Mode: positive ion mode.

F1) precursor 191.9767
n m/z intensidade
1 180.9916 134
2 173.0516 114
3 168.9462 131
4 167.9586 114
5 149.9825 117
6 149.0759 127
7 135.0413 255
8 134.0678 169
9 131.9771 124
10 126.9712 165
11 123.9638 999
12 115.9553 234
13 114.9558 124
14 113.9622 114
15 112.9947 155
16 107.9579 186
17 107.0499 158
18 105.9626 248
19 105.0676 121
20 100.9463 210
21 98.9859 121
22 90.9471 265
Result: Tentative formulas, best first: C5H6NO3S2+ 0.09. Elutes at 8.3 min.

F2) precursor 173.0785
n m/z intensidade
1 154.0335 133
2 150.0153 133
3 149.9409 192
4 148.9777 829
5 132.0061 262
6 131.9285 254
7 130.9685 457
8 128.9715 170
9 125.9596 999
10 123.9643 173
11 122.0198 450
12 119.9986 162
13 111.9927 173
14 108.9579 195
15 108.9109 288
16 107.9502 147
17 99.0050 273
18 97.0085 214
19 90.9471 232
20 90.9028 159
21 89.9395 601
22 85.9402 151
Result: Best ion formula, uncertain: C6H14NaO4+. This spectrum alone may not be enough to confirm it. Much of the strong signal is not assigned to this ion. Elutes at 8.4 min.

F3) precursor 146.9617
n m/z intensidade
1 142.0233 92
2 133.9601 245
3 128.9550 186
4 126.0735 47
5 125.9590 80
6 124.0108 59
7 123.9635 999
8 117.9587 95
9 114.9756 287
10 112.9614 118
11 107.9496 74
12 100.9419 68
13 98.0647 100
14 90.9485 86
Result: Reads as inorganic or metal-containing ion. Elutes at 8.5 min.

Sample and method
Instrument: maXis
Sample: run type: blank
Data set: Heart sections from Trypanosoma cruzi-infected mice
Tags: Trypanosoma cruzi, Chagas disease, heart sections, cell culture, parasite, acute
